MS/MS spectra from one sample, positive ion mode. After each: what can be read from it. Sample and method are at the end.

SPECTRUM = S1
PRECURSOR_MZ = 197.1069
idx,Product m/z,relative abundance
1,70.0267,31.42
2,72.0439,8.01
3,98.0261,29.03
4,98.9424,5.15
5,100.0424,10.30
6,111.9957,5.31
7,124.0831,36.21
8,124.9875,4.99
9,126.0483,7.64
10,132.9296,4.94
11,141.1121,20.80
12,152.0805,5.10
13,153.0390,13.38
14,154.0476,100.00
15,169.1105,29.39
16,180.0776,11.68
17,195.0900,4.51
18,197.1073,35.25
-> Precursor loses CO to 169.1105. No confident formula. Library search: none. Retention time: 4.0 min.

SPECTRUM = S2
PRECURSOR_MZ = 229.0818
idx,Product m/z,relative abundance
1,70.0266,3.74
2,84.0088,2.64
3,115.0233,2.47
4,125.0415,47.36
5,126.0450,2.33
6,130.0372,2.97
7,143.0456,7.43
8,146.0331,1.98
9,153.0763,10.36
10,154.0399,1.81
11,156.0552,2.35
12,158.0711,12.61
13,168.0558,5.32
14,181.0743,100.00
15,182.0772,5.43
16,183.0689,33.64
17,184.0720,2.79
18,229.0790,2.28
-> Fragments with one fitting formula: 158.0711 C9H8N3+, 143.0456 C5H7N2O3+. No confident formula. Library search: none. Retention time: 2.4 min.

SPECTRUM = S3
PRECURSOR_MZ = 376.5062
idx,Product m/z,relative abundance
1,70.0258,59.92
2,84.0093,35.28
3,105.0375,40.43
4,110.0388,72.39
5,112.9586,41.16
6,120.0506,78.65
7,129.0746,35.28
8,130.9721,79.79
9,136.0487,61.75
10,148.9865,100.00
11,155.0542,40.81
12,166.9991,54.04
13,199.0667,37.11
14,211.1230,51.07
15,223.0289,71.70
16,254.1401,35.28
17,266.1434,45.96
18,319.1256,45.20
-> Reads as inorganic or metal-containing ion. A better scan would help confirm this. Estimated probability 0.74. Retention time: 4.1 min.

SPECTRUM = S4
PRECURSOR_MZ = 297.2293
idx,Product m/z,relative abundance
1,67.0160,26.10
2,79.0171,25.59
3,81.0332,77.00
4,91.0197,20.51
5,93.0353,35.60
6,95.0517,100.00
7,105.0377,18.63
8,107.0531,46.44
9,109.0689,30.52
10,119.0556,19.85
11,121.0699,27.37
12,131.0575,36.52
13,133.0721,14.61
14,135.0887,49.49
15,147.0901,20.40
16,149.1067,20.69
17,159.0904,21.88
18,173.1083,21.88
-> Fragments with one fitting formula: 81.0332 C5H5O+. No confident formula. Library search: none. Retention time: 4.3 min.

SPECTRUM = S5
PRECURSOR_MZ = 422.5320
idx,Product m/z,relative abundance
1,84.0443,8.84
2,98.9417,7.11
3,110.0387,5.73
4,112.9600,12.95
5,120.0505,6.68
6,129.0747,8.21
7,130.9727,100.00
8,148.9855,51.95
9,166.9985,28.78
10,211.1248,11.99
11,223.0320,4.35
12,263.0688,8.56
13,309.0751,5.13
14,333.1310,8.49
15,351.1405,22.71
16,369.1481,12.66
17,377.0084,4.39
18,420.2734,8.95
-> Reads as inorganic or metal-containing ion. Estimated probability 0.80. Retention time: 4.3 min.

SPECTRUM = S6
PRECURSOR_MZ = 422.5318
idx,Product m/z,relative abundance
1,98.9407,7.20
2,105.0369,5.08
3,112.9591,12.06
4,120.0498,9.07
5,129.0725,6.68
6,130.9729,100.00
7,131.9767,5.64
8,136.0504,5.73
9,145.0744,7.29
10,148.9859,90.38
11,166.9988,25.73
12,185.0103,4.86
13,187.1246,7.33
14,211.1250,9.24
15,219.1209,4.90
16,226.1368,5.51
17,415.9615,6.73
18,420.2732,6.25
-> Reads as inorganic or metal-containing ion. Estimated probability 0.80. Retention time: 4.4 min.

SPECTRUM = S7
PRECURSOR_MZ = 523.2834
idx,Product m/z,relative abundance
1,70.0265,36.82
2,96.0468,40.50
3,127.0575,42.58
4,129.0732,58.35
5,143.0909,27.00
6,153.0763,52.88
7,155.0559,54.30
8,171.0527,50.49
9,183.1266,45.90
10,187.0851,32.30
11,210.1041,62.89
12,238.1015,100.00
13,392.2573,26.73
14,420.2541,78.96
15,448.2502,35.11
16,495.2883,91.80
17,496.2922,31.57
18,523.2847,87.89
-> Precursor loses CO to 495.2883, C2H5NO2 to 448.2502. No confident formula. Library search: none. Retention time: 2.3 min.

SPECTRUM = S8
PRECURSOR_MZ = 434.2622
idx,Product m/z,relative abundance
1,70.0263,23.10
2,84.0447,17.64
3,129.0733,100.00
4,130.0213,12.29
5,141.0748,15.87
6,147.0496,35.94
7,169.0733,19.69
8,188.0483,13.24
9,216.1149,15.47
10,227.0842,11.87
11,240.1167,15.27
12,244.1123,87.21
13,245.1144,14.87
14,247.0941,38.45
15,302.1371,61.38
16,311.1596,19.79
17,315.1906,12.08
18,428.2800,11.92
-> Fragments with one fitting formula: 84.0447 C4H6NO+. No confident formula. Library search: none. Retention time: 2.7 min.

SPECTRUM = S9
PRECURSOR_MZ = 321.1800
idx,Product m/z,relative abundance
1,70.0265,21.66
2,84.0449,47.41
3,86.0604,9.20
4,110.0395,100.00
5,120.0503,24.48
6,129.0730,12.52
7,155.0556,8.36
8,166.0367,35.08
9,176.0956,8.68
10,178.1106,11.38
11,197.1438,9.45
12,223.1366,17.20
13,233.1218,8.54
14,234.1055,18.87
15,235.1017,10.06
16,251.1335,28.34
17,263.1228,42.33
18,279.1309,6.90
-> Fragments with one fitting formula: 86.0604 C4H8NO+, 84.0449 C4H6NO+. No confident formula. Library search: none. Retention time: 2.4 min.

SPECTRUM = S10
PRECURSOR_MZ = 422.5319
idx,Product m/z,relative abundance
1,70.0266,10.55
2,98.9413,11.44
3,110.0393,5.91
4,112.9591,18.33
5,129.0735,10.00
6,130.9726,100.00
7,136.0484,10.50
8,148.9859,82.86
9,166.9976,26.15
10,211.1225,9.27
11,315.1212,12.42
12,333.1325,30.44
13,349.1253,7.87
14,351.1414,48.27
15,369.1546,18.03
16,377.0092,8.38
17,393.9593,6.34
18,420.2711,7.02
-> Reads as inorganic or metal-containing ion. A better scan would help confirm this. Estimated probability 0.78. Retention time: 4.3 min.

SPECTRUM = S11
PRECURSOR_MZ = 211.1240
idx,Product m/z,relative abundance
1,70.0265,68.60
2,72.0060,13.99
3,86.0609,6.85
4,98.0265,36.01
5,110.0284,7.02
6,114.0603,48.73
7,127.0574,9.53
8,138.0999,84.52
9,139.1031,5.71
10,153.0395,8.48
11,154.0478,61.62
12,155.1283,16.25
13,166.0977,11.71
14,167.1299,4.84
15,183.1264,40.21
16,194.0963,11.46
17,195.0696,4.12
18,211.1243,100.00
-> Precursor loses NH3 to 194.0963. No confident formula. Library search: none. Retention time: 2.7 min.

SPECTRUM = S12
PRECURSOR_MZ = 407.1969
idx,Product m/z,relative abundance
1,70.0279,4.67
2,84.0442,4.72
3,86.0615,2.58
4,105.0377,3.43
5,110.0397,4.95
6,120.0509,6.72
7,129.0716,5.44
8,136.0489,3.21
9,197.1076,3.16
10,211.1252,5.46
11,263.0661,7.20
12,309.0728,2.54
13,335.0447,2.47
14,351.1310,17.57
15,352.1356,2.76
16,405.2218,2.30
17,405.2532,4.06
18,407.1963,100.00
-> Fragments with one fitting formula: 84.0442 C4H6NO+. No confident formula. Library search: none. Retention time: 4.1 min.

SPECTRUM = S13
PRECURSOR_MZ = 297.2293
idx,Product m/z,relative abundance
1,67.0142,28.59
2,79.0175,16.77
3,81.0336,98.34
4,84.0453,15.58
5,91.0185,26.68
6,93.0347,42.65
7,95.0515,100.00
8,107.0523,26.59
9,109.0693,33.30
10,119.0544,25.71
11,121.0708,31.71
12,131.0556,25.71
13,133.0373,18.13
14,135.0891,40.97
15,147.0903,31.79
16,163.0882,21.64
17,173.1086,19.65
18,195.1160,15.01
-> Fragments with one fitting formula: 81.0336 C5H5O+, 79.0175 C5H3O+. No confident formula. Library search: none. Retention time: 4.4 min.

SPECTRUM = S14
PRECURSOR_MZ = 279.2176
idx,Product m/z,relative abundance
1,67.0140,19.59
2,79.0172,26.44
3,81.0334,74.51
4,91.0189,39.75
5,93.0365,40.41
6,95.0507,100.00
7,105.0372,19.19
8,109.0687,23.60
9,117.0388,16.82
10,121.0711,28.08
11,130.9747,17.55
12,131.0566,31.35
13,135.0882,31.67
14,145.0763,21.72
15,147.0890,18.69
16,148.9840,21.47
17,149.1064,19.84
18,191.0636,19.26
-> No confident formula. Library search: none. Retention time: 4.3 min.

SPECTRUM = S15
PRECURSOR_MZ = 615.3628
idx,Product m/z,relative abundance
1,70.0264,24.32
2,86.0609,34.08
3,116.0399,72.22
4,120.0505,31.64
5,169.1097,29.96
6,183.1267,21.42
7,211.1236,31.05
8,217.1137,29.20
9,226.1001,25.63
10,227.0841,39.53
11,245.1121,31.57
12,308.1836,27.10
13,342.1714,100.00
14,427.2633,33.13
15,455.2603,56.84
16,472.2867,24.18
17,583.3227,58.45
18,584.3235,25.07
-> No confident formula. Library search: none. Retention time: 3.7 min.

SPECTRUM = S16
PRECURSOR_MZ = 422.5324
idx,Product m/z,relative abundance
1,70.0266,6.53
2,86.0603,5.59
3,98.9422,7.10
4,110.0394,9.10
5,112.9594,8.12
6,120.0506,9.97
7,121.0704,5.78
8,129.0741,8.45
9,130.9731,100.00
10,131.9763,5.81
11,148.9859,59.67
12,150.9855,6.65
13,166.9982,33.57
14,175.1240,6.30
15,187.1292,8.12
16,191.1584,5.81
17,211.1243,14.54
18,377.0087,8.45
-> Reads as inorganic or metal-containing ion. Estimated probability 0.80. Retention time: 4.4 min.

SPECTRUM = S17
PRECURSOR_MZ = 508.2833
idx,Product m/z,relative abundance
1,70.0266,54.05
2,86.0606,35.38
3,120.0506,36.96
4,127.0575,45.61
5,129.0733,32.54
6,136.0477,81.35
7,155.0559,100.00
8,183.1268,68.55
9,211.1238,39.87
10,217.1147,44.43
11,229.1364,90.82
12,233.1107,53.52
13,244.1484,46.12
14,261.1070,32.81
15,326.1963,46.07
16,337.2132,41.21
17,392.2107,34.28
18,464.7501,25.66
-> Fragments with one fitting formula: 86.0606 C4H8NO+. No confident formula. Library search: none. Retention time: 3.1 min.

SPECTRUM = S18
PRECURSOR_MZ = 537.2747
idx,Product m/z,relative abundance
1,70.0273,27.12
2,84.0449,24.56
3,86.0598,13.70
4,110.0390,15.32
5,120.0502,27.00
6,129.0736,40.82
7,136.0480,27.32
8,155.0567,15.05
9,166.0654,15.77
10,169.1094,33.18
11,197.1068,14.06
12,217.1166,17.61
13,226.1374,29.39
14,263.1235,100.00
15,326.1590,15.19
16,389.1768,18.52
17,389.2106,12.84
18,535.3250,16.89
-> Fragments with one fitting formula: 166.0654 C12H8N+, 86.0598 C4H8NO+, 84.0449 C4H6NO+. Tentative formulas, best first: C26H41N4O6S+, score 0.09. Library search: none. Retention time: 4.0 min.

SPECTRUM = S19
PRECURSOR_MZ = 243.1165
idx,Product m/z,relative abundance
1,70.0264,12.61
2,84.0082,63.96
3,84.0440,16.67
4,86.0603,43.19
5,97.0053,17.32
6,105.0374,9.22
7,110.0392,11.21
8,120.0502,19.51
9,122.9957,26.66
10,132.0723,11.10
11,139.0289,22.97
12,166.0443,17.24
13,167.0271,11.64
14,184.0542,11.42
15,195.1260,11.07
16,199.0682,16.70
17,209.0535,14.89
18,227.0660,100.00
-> Fragments with one fitting formula: 86.0603 C4H8NO+, 84.0440 C4H6NO+, 84.0082 C3H2NO2+. No confident formula. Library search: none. Retention time: 2.5 min.

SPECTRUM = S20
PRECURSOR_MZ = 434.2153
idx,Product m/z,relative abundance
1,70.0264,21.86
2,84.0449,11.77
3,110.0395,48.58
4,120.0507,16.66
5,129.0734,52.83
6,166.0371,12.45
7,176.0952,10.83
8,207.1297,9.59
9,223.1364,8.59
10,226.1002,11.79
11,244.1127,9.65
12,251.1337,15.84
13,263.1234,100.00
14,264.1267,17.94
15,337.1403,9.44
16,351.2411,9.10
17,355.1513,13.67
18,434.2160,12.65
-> Fragments with one fitting formula: 84.0449 C4H6NO+. No confident formula. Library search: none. Retention time: 2.8 min.

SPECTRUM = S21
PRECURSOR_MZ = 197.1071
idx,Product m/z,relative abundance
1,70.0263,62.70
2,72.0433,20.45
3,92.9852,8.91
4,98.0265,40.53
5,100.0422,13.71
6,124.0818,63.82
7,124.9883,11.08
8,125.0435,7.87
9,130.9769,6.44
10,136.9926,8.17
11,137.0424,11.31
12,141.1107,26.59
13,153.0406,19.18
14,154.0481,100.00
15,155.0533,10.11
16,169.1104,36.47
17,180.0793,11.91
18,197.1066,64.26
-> Precursor loses NH3 to 180.0793. No confident formula. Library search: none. Retention time: 3.9 min.

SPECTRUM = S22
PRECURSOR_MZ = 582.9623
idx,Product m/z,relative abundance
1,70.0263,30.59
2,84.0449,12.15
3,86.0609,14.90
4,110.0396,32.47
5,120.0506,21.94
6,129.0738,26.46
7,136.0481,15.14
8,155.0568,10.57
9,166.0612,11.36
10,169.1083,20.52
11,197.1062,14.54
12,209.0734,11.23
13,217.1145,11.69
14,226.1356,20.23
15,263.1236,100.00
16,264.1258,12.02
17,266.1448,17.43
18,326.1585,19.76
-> Fragments with one fitting formula: 169.1083 C7H13N4O+, 84.0449 C4H6NO+. No confident formula. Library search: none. Retention time: 4.1 min.

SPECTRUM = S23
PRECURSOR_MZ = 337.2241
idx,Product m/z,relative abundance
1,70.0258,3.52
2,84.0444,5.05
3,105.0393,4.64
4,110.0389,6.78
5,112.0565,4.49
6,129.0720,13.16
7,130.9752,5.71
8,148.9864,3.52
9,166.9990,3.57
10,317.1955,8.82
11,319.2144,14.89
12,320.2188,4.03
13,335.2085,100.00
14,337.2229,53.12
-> Fragments with one fitting formula: 84.0444 C4H6NO+. Tentative formulas, best first: C17H29N4O3+, score 0.34. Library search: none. Retention time: 4.3 min.

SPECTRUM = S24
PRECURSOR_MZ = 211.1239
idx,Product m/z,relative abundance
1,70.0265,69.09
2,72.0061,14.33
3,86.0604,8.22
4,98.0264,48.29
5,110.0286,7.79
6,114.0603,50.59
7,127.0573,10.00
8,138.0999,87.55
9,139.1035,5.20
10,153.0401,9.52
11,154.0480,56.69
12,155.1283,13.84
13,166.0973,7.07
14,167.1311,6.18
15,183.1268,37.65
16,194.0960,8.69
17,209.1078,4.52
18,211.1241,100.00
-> No confident formula. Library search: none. Retention time: 2.7 min.

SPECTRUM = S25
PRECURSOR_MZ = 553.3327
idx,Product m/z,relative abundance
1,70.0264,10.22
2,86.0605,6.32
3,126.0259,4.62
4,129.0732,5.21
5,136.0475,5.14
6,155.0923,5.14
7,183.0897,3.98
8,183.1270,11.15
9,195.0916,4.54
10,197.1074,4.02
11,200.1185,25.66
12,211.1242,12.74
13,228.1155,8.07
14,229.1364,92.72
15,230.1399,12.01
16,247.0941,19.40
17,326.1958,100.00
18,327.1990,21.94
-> Fragments with one fitting formula: 155.0923 C6H11N4O+, 86.0605 C4H8NO+. No confident formula. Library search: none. Retention time: 3.0 min.

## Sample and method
Organism listed for the study: Skin microbe isolates
Mass spectrometer: impact HD
Study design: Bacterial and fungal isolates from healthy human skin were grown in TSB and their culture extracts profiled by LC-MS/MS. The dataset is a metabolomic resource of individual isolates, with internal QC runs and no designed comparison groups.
Extract: SPE HLB, 100% MeOH elution
Medium: TSB
Setting: human skin isolate
Material: culture extract of skin isolate
Title: Human Skin Microbiome Isolates
Keywords: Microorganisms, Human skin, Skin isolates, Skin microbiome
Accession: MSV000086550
